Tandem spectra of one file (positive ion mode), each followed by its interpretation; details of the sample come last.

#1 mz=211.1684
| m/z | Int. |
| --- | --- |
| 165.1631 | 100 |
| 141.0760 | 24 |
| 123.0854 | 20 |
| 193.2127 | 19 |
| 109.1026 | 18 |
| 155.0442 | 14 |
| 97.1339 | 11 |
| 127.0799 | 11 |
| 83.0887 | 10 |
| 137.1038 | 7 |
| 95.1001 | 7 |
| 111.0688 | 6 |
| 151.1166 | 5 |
C13H23O2+; most likely C13H22O2 as [M+H]+. No structure assigned. It comes off at 10.7 min.

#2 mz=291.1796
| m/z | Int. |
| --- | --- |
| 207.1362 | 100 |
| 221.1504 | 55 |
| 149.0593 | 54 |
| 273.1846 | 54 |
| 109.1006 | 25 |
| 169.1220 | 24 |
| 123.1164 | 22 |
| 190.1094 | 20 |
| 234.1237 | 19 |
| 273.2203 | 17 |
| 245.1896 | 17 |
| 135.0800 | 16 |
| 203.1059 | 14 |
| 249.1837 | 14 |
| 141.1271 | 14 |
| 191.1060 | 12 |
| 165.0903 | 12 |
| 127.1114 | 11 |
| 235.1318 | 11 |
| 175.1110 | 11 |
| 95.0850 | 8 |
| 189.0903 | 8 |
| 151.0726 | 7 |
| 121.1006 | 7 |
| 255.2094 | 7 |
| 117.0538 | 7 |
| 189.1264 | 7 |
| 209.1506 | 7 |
Low-mass fragments fit 169.1220 C10H17O2+, 141.1271 C9H17O+, 127.1114 C8H15O+, 123.1164 C9H15+, 117.0538 C5H9O3+, 109.1006 C8H13+, 95.0850 C7H11+. It comes off at 10.7 min.

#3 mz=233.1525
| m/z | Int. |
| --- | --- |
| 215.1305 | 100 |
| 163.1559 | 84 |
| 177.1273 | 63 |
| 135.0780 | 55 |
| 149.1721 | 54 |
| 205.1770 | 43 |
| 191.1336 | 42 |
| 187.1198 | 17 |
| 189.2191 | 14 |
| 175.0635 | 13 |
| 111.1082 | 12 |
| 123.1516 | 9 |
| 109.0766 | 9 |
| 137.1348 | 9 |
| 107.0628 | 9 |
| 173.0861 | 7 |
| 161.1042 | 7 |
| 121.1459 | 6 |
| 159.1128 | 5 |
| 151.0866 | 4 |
Tentative composition C15H21O2+. Some main peaks are unassigned, so the spectrum may be mixed. It comes off at 10.7 min.

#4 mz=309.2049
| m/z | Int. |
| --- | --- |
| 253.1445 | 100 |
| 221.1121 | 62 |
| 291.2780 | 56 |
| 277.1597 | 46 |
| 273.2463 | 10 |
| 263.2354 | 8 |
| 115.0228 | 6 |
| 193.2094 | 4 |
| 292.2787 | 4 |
The ion is C18H29O4+. A better scan would help confirm this. Some main peaks are unassigned, so the spectrum may be mixed. It comes off at 10.7 min.

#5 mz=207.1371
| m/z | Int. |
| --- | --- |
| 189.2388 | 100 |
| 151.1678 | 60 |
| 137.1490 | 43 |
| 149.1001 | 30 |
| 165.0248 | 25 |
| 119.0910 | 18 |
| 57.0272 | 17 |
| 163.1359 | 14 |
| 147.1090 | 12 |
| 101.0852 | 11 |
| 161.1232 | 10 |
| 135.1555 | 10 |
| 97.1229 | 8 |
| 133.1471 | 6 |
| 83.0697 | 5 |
The ion is C13H19O2+. A better scan would help confirm this. Some main peaks are unassigned, so the spectrum may be mixed. It comes off at 10.8 min.

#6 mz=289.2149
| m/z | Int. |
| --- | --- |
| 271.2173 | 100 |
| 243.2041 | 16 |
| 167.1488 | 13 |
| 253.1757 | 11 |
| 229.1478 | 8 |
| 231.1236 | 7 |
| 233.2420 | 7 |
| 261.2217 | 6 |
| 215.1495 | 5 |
The ion is C19H29O2+. A better scan would help confirm this. Some main peaks are unassigned, so the spectrum may be mixed. It comes off at 10.9 min.

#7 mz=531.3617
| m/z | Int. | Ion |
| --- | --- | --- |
| 359.2051 | 100 | C18H31O7+ |
| 133.0855 | 75 |  |
| 277.2154 | 56 | C18H29O2+ |
| 165.0905 | 46 | C10H13O2+ |
| 471.3296 | 41 | C26H47O7+ loss of CH4N2O |
| 121.0643 | 24 | C8H9O+ |
| 177.1118 | 24 |  |
| 233.1890 | 19 | C16H25O+ |
| 209.1166 | 19 | C12H17O3+ |
| 321.2418 | 11 | C20H33O3+ |
| 271.1540 | 10 | C14H23O5+ |
| 315.1796 | 8 | C16H27O6+ |
| 147.0802 | 7 | C10H11O+ |
| 418.2909 | 5 |  |
| 140.1422 | 5 | C9H18N+ |
Tentative composition C27H51N2O8+. (p = 0.58). It comes off at 10.9 min.
Structure candidates for C27H47NO8 [M+NH4]+, most likely first: 20% CC(C)(C)CC(C)(C)c1ccc(OCCOCCOCCOCCOCCOCCOC(N)=O)cc1 (in silico) | 80% something else

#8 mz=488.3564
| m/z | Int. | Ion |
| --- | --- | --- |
| 133.0855 | 100 |  |
| 121.0644 | 95 | C8H9O+ |
| 278.2186 | 84 |  |
| 165.0906 | 81 | C10H13O2+ |
| 234.1927 | 68 |  |
| 105.0694 | 48 | C8H9+ |
| 233.1894 | 48 | C16H25O+ |
| 166.0939 | 45 |  |
| 277.2156 | 43 |  |
| 122.0677 | 38 |  |
| 134.0889 | 27 |  |
| 147.0801 | 23 | C10H11O+ |
| 209.1167 | 21 | C12H17O3+ |
| 177.1115 | 18 |  |
| 360.2088 | 17 |  |
| 377.2521 | 17 | C19H37O7+ |
| 210.1199 | 15 |  |
| 148.0834 | 14 |  |
| 359.2057 | 8 | C18H31O7+ |
| 178.1152 | 8 |  |
| 335.2548 | 8 |  |
| 119.0487 | 7 | C8H7O+ |
| 149.0955 | 6 | C10H13O+ |
| 316.1817 | 5 |  |
| 223.1301 | 4 |  |
| 93.0694 | 4 | C7H9+ |
Tentatively CC(C)(C)CC(C)(C)c1ccc(OCCOCCOCCOCCOCCOCCO)cc1 (C26H46O7, [M+NH4]+). Class: Benzene and substituted derivatives. (p = 0.63). It comes off at 11.0 min.
Structure candidates for C26H46O7 [M+NH4]+, most likely first: 63% CC(C)(C)CC(C)(C)c1ccc(OCCOCCOCCOCCOCCOCCO)cc1 | 37% something else

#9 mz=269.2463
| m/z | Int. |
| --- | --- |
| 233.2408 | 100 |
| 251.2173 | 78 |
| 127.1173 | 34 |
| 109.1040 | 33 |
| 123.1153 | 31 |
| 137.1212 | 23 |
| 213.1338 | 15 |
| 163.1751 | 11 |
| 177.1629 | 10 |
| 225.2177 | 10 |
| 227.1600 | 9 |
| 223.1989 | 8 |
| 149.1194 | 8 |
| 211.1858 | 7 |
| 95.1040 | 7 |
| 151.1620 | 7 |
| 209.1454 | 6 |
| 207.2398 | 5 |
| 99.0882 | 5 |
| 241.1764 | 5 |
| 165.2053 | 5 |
The ion is C17H33O2+. A better scan would help confirm this. Some main peaks are unassigned, so the spectrum may be mixed. It comes off at 11.1 min.

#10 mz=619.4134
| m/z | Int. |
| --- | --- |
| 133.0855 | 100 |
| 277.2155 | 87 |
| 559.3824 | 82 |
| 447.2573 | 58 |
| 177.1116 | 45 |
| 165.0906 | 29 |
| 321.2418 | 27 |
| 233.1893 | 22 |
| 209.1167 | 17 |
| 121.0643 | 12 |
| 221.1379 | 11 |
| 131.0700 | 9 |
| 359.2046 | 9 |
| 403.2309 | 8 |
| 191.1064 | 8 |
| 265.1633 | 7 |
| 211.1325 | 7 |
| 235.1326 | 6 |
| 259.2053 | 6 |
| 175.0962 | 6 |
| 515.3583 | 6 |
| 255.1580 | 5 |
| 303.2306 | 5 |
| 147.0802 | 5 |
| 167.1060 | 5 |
Low-mass fragments fit 133.0855 C6H13O3+, 131.0700 C6H11O3+, 121.0643 C8H9O+. Possible markers: 133.0855 (polyethylene glycol unit). Candidate ion formulas, none certain: C31H59N2O10+ 0.49. It comes off at 11.1 min.

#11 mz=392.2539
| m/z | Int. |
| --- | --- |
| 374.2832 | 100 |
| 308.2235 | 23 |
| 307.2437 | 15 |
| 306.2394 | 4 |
Tentative composition C21H34N3O4+. A better scan would help confirm this. Some main peaks are unassigned, so the spectrum may be mixed. It comes off at 11.2 min.

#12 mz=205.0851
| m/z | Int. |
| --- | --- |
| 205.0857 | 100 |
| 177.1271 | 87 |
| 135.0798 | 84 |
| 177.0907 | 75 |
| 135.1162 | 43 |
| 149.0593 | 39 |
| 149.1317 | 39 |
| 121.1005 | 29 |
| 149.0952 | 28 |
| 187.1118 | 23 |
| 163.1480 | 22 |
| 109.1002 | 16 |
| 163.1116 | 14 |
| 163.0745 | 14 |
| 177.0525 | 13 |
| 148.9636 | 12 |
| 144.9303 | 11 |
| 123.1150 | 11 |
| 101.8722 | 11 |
Tentative composition C12H13O3+. It comes off at 11.3 min.

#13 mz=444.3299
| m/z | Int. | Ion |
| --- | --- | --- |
| 315.1790 | 100 | C16H27O6+ from *c1ccc(OCCOCCOCCOCCOCCO)cc1 |
| 133.0854 | 54 |  |
| 165.0905 | 50 | C10H13O2+ |
| 121.0643 | 35 | C8H9O+ |
| 277.2151 | 29 |  |
| 209.1164 | 24 | C12H17O3+ |
| 233.1891 | 18 | C16H25O+ from *CCOc1ccc(C(C)(C)CC(C)(C)C)cc1 |
| 177.1115 | 11 |  |
| 427.3038 | 10 | C24H43O6+ loss of NH3 |
| 227.1272 | 7 | C12H19O4+ |
| 147.0800 | 7 | C10H11O+ |
| 271.1529 | 6 | C14H23O5+ |
[M+NH4]+ of C24H42O6, probably CC(C)(C)CC(C)(C)c1ccc(OCCOCCOCCOCCOCCO)cc1. (p = 0.71). It comes off at 11.3 min.
Structure candidates for C24H42O6 [M+NH4]+, most likely first: 71% CC(C)(C)CC(C)(C)c1ccc(OCCOCCOCCOCCOCCO)cc1 | 4% CCCCCC(C)(C)c1ccc(OCCOCCOCCOCCOCCO)cc1 | 25% something else

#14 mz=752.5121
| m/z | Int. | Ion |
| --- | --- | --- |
| 133.0855 | 100 | C6H13O3+ |
| 277.2154 | 95 | C18H29O2+ |
| 233.1892 | 64 | C16H25O+ |
| 177.1116 | 25 | C8H17O4+ |
| 165.0906 | 22 | C10H13O2+ |
| 121.0643 | 21 | C8H9O+ |
| 147.0801 | 19 | C10H11O+ |
| 131.0699 | 11 | C6H11O3+ |
| 259.2050 | 10 | C18H27O+ |
| 209.1167 | 8 | C12H17O3+ |
| 149.0956 | 8 | C10H13O+ |
| 175.0961 | 7 | C8H15O4+ |
| 191.1061 | 6 | C12H15O2+ |
| 321.2415 | 6 | C20H33O3+ |
| 163.1112 | 4 | C11H15O+ |
| 275.2358 | 4 | C19H31O+ |
Tentatively CC(C)(C)CC(C)(C)c1ccc(OCCOCCOCCOCCOCCOCCOCCOCCOCCOCCOCCOCCO)cc1 or a related isomer (C38H70O13, [M+NH4]+). (p = 0.51). It comes off at 11.3 min.
Structure candidates for C38H70O13 [M+NH4]+, most likely first: 25% CC(C)(C)CC(C)(C)c1ccc(OCCOCCOCCOCCOCCOCCOCCOCCOCCOCCOCCOCCO)cc1 | 17% CCCCCCCCc1ccc(OCCOCCOCCOCCOCCOCCOCCOCCOCCOCCOCCOCCO)cc1 | 58% something else

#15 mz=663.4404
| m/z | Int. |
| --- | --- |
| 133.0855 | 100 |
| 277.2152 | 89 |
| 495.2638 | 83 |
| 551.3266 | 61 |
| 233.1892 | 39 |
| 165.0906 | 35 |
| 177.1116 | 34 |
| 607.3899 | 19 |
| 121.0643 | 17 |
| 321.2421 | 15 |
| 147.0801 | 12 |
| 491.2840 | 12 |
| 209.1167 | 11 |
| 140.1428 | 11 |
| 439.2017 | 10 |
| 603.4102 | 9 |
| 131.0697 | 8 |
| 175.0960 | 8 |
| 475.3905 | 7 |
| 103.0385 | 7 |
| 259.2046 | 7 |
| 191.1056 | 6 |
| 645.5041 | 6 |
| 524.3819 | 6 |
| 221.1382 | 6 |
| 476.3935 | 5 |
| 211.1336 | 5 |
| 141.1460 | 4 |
Low-mass fragments fit 140.1428 C9H18N+, 133.0855 C6H13O3+, 131.0697 C6H11O3+, 121.0643 C8H9O+, 103.0385 C4H7O3+. Possible markers: 133.0855 (polyethylene glycol unit). It comes off at 11.3 min.

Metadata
Organism: Homo sapiens
Instrument: LTQ Orbitrap Velos
Preparation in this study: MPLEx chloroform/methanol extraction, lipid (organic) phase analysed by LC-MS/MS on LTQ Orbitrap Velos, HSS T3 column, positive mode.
Method: lipidomics, positive mode, HSS T3 column, LTQ Orbitrap Velos
Treatment: icMERS-CoV infection
Extract: MPLEx chloroform phase (lipids)
Material: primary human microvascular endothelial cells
Time: 24 h
Project: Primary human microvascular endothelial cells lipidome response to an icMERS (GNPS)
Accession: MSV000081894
